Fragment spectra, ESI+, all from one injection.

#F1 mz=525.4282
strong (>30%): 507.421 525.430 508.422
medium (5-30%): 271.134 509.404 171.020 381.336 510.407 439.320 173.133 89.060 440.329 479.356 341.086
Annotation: Losses from the precursor: H2O to 507.421. Formula candidates: C30H57N2O5+ (70% of fragment height). The first would be C30H56N2O5 as [M+H]+. Assuming C30H57N2O5+: peaks explained: 507.421 C30H55N2O4+, 439.320 C24H43N2O5+, 381.336 C24H45O3+, 271.134 C17H19O3+, 173.133 C13H17+. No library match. RT = 8.6 min

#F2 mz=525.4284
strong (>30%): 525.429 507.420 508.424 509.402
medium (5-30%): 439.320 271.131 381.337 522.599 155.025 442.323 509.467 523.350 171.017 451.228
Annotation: Losses from the precursor: H2O to 507.420. Formula: undetermined. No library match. RT = 8.7 min

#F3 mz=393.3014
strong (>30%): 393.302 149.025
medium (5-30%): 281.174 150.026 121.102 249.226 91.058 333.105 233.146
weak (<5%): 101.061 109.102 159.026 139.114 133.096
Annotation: Low-mass fragments fit 133.096 C5H13N2O2+, 121.102 C9H13+, 109.102 C8H13+, 101.061 C5H9O2+. Formula: undetermined. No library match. RT = 8.8 min

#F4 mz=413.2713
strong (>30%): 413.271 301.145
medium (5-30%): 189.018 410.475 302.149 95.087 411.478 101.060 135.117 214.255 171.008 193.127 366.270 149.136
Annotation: Low-mass fragments fit 135.117 C10H15+, 95.087 C7H11+. Formula: undetermined. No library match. RT = 8.9 min

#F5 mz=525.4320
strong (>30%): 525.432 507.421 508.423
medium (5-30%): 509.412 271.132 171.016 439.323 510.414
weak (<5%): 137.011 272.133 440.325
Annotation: Losses from the precursor: H2O to 507.421. Formula candidates: C30H57N2O5+ (84% of fragment height). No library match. RT = 8.9 min

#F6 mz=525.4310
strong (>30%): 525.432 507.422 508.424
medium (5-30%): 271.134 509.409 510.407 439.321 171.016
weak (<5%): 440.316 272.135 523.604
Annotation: Losses from the precursor: H2O to 507.422. Formula candidates: C30H57N2O5+ (69% of fragment height). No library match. RT = 9.0 min

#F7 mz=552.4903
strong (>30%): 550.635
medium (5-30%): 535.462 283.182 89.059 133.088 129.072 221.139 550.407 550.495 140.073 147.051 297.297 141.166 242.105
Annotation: Losses from the precursor: NH3 to 535.462. Low-mass fragments fit 141.166 C10H21+, 89.059 C4H9O2+. Possible markers: 89.059 (polyethylene glycol unit). Formula: undetermined. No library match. RT = 9.0 min

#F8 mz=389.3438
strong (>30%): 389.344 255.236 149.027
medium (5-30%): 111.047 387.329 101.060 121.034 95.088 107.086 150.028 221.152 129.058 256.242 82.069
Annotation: Low-mass fragments fit 107.086 C8H11+. Formula: undetermined. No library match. RT = 9.0 min

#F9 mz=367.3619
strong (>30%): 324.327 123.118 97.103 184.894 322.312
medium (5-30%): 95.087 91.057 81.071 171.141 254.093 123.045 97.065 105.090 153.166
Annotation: Low-mass fragments fit 123.118 C9H15+, 105.090 C5H13O2+, 97.103 C7H13+, 95.087 C7H11+, 81.071 C6H9+. Formula: undetermined. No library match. RT = 9.0 min

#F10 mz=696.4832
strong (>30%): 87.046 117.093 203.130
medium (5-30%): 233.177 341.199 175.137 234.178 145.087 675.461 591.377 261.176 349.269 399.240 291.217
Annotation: Low-mass fragments fit 117.093 C6H13O2+, 87.046 C4H7O2+. Formula: undetermined. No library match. RT = 9.1 min

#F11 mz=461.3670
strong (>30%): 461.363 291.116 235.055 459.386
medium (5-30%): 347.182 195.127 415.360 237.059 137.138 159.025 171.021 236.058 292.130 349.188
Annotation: Losses from the precursor: CH2O2 to 415.360. Formula: undetermined. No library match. RT = 9.1 min

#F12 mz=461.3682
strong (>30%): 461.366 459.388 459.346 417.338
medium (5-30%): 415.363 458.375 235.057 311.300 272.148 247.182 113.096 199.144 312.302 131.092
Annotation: Losses from the precursor: CH2O2 to 415.363. Formula: undetermined. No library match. RT = 9.2 min

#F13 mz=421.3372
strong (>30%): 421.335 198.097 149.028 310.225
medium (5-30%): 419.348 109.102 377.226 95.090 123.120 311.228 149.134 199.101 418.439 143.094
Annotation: Low-mass fragments fit 149.134 C11H17+, 109.102 C8H13+. Formula: undetermined. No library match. RT = 9.3 min

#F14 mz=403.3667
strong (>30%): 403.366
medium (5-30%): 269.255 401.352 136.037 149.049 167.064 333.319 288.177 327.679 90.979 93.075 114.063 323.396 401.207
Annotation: Formula: undetermined. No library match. RT = 9.4 min

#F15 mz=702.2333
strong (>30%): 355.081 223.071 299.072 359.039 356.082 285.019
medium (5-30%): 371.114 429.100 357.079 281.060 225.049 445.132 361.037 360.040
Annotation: Formula candidates: C41H36NO10+ (100% of fragment height). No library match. RT = 9.4 min

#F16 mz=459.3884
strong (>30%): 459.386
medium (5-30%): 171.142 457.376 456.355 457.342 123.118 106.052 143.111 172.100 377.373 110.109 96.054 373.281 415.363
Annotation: Low-mass fragments fit 123.118 C9H15+. Formula: undetermined. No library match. RT = 9.5 min

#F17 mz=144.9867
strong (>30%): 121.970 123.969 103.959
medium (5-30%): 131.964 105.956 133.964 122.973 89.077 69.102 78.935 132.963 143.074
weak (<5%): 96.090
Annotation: Reads as inorganic or metal-containing ion. Estimated probability 0.80. RT = 9.6 min

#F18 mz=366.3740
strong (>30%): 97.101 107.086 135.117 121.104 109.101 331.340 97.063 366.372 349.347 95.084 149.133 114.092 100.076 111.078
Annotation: A weak lead: FA 24:1 amide, C24H47NO, [M+H]+. Estimated probability 0.51. RT = 9.8 min.
Assigned peaks: 95.084 = C7H11+ | 97.101 = C7H13+ | 100.076 = C5H10NO+ | 107.086 = C8H11+ | 109.101 = C8H13+ | 114.092 = C6H12NO+ | 135.117 = C10H15+ | 149.133 = C11H17+ | 331.340 = C24H43+ (H2O + NH3 lost) | 349.347 = C24H45O+ (NH3 lost) | 366.372 = C24H48NO+ precursor

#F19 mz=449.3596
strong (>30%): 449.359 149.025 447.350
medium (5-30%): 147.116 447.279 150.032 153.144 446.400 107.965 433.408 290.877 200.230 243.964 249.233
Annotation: Formula: undetermined. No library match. RT = 9.9 min

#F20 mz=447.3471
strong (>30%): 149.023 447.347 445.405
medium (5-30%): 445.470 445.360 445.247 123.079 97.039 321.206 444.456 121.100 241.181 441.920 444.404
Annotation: Ion formula probably C28H47O4+. RT = 10.0 min

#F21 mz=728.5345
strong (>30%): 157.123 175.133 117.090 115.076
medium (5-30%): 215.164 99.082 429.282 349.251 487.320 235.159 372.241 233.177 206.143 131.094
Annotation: Low-mass fragments fit 99.082 C6H11O+. Formula: undetermined. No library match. RT = 10.0 min

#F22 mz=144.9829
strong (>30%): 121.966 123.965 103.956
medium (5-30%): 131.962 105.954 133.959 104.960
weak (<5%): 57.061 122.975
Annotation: Reads as inorganic or metal-containing ion. Estimated probability 0.80. RT = 10.1 min

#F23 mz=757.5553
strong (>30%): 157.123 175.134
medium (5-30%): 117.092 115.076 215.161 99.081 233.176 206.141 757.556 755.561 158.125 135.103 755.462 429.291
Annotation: Formula: undetermined. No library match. RT = 10.2 min

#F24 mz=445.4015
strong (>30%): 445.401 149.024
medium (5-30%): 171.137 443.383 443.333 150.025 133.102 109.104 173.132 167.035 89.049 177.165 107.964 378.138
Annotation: Low-mass fragments fit 133.102 C10H13+. Formula: undetermined. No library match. RT = 10.3 min

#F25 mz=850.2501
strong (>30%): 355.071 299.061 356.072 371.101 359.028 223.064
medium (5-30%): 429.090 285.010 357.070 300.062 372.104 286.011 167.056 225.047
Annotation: Reads as siloxane background ion. Estimated probability 0.95. RT = 10.6 min

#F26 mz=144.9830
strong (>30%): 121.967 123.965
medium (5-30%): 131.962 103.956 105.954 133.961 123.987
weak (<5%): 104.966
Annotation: Reads as inorganic or metal-containing ion. Estimated probability 0.80. RT = 10.6 min

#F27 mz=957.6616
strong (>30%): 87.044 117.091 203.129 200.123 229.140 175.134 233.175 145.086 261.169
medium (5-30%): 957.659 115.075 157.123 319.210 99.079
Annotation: Low-mass fragments fit 87.044 C4H7O2+. Formula: undetermined. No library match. RT = 10.9 min

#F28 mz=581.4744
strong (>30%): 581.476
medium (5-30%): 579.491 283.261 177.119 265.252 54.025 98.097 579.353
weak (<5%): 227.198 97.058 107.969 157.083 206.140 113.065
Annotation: Low-mass fragments fit 98.097 C6H12N+. Formula: undetermined. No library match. RT = 11.0 min

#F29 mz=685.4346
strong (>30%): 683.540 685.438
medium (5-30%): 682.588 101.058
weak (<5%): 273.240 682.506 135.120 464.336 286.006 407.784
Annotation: Ion formula probably C42H63NaO4P+. Another ion of the same compound would help confirm this. Some main peaks are unassigned, so the spectrum may be mixed. RT = 11.1 min

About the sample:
MS platform: maXis
Method: RPLC positive mode, maXis impact HD
Run type: blank
Title: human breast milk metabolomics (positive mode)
